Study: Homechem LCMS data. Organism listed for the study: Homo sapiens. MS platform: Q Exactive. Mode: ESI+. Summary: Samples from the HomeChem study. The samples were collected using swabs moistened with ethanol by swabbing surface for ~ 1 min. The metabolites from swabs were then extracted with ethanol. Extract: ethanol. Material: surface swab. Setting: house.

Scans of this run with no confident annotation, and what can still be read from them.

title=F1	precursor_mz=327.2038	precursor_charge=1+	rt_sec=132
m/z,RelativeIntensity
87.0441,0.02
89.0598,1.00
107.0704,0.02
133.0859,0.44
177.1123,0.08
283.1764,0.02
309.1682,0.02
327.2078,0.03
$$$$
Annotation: Ion formula probably C18H28N2NaO2+. This ion alone may not settle the call.

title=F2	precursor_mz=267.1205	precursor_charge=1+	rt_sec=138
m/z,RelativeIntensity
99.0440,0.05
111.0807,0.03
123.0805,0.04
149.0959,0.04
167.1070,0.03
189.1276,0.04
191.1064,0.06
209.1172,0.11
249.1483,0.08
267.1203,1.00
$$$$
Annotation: Ion C12H20NaO5+, likely [M+Na]+ of C12H20O5; structure open.
Peak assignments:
- m/z 267.1203 C12H20NaO5+ (precursor)
- m/z 209.1172 C12H17O3+
- m/z 191.1064 C12H15O2+
- m/z 167.1070 C10H15O2+
- m/z 149.0959 C10H13O+
- m/z 123.0805 C8H11O+
- m/z 111.0807 C7H11O+
- m/z 99.0440 C5H7O2+

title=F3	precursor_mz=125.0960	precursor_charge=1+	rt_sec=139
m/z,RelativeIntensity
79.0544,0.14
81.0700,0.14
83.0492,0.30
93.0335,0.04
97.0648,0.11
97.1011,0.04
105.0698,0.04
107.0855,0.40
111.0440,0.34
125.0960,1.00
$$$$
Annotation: Ion C8H13O+, likely [M+H]+ of C8H12O; structure open. Class: Organooxygen compounds.
Structure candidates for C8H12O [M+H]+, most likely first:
- 2,4-dimethylcyclohex-2-en-1-one, CC1=CC(C)CCC1=O (0.03)
- 3,4-dimethylcyclohex-2-en-1-one, CC1=CC(=O)CCC1C (0.03)
- 1-(5-methylcyclopenten-1-yl)ethanone, CC(=O)C1=CCCC1C (0.03)
- 2,3-Dimethyl-2-cyclohexen-1-one, CC1=C(C)C(=O)CCC1 (0.03)
- not listed (0.88)
Peak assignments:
- m/z 125.0960 C8H13O+ (precursor)
- m/z 107.0855 C8H11+
- m/z 97.1011 C7H13+
- m/z 97.0648 C6H9O+
- m/z 83.0492 C5H7O+
- m/z 81.0700 C6H9+
- m/z 79.0544 C6H7+

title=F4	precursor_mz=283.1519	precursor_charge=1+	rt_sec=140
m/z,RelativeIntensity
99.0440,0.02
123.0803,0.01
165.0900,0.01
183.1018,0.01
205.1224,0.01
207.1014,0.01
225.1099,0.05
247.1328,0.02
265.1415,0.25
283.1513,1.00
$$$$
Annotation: Ion C13H24NaO5+, likely [M+Na]+ of C13H24O5; structure open.
Peak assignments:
- m/z 283.1513 C13H24NaO5+ (precursor)
- m/z 265.1415 C13H22NaO4+
- m/z 225.1099 C10H18NaO4+
- m/z 205.1224 C13H17O2+
- m/z 99.0440 C5H7O2+

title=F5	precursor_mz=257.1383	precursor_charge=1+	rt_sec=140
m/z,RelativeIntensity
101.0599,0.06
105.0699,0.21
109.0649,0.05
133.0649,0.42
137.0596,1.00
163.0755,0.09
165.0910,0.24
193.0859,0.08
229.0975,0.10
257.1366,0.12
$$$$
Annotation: Tentatively 2-[4-(3-Hydroxypropyl)-2-methoxyphenoxy]-1,3-propanediol, COc1cc(CCCO)ccc1OC(CO)CO (C13H20O5, [M+H]+).
Structure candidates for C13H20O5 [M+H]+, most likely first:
- 2-[4-(3-Hydroxypropyl)-2-methoxyphenoxy]-1,3-propanediol, COc1cc(CCCO)ccc1OC(CO)CO (0.63)
- not listed (0.37)
Peak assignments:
- m/z 257.1366 C13H21O5+ (precursor)
- m/z 193.0859 C11H13O3+
- m/z 165.0910 C10H13O2+
- m/z 163.0755 C10H11O2+
- m/z 137.0596 C8H9O2+
- m/z 133.0649 C9H9O+
- m/z 109.0649 C7H9O+
- m/z 105.0699 C8H9+
- m/z 101.0599 C5H9O2+

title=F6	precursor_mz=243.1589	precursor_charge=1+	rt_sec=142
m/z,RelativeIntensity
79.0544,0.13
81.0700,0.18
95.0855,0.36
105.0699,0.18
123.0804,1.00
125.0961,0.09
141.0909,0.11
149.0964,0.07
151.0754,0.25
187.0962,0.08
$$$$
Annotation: Ion C13H23O4+, likely [M+H]+ of C13H22O4; structure open.
Peak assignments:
- m/z 187.0962 C9H15O4+
- m/z 149.0964 C10H13O+
- m/z 141.0909 C8H13O2+
- m/z 125.0961 C8H13O+
- m/z 123.0804 C8H11O+
- m/z 105.0699 C8H9+
- m/z 95.0855 C7H11+
- m/z 81.0700 C6H9+
- m/z 79.0544 C6H7+

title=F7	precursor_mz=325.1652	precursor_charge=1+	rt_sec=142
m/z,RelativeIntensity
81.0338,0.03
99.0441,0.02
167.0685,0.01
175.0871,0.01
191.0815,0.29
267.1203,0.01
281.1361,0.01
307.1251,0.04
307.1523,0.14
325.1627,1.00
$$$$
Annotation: Fragments with one fitting formula: 99.0441 C5H7O2+, 81.0338 C5H5O+. Formula: undetermined. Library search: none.

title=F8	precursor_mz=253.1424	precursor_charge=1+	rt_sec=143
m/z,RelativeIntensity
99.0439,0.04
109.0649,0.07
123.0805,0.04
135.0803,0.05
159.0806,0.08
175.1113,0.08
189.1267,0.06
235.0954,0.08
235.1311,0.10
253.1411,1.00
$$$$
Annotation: Mass differences fit H2O to 235.1311, CH2O2 + H2O to 189.1267. Fragments with one fitting formula: 135.0803 C9H11O+, 123.0805 C8H11O+, 109.0649 C7H9O+, 99.0439 C5H7O2+. Formula: undetermined. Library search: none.

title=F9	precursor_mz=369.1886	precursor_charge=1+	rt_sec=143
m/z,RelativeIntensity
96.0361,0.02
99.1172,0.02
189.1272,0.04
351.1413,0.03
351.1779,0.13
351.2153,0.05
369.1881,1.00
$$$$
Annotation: Mass differences fit H2O to 351.1779. Fragments with one fitting formula: 99.1172 C7H15+. Formula: undetermined. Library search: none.

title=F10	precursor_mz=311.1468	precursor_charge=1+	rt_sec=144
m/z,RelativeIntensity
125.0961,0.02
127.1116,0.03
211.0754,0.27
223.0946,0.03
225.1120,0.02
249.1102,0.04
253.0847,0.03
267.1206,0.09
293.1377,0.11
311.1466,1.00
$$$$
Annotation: The ion is C14H24NaO6+. A better scan would help confirm this.

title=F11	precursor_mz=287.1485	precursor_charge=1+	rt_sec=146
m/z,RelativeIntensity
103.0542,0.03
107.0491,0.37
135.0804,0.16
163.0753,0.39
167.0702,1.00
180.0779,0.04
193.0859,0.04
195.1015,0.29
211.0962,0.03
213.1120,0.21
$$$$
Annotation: Tentatively COc1cc(CCCO)cc(OC)c1OC(CO)CO (C14H22O6, [M+H]+). Class: Benzene and substituted derivatives.
Structure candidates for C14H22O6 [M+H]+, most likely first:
- COc1cc(CCCO)cc(OC)c1OC(CO)CO (0.68)
- not listed (0.32)
Peak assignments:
- m/z 213.1120 C11H17O4+
- m/z 195.1015 C11H15O3+
- m/z 193.0859 C11H13O3+
- m/z 167.0702 C9H11O3+
- m/z 135.0804 C9H11O+
- m/z 107.0491 C7H7O+

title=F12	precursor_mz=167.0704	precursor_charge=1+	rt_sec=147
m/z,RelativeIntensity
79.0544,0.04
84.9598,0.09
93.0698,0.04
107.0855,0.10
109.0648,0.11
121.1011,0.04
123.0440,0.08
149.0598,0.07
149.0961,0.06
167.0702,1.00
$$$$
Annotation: Ion C9H11O3+, likely [M+H]+ of C9H10O3; structure open.
Peak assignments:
- m/z 167.0702 C9H11O3+ (precursor)
- m/z 149.0598 C9H9O2+
- m/z 123.0440 C7H7O2+
- m/z 109.0648 C7H9O+
- m/z 93.0698 C7H9+
- m/z 79.0544 C6H7+

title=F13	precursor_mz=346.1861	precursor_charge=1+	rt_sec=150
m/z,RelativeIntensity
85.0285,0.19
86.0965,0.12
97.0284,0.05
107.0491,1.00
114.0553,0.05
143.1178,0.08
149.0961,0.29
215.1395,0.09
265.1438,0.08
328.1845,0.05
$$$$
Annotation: [M+NH4]+ of C16H24O7; a weak lead is Rhododendrin, CC(CCc1ccc(O)cc1)OC1OC(CO)C(O)C(O)C1O or something close to it.
Structure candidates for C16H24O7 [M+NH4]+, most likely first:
- Rhododendrin, CC(CCc1ccc(O)cc1)OC1OC(CO)C(O)C(O)C1O (0.57)
- CC(O)CCc1ccc(OC2OC(CO)C(O)C(O)C2O)cc1 (0.12)
- not listed (0.31)
Peak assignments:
- m/z 265.1438 C15H21O4+
- m/z 149.0961 C10H13O+
- m/z 107.0491 C7H7O+
- m/z 97.0284 C5H5O2+
- m/z 85.0285 C4H5O2+

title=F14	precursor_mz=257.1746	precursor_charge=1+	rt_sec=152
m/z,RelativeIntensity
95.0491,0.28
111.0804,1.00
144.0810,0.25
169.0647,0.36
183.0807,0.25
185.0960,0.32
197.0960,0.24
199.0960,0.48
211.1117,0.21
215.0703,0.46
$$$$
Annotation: The ion is C14H25O4+. A better scan would help confirm this.
Peak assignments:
- m/z 199.0960 C10H15O4+
- m/z 111.0804 C7H11O+
- m/z 95.0491 C6H7O+

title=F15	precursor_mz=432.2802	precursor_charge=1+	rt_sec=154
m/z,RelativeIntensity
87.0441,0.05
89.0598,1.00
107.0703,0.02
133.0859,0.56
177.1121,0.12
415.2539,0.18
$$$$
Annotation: [M+NH4]+ of C18H38O10, probably Nonaethylene glycol, OCCOCCOCCOCCOCCOCCOCCOCCOCCO. Class: Organooxygen compounds.
Structure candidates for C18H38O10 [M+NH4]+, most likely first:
- Nonaethylene glycol, OCCOCCOCCOCCOCCOCCOCCOCCOCCO (0.88)
- not listed (0.12)
Peak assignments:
- m/z 415.2539 C18H39O10+
- m/z 177.1121 C8H17O4+
- m/z 133.0859 C6H13O3+
- m/z 89.0598 C4H9O2+
- m/z 87.0441 C4H7O2+
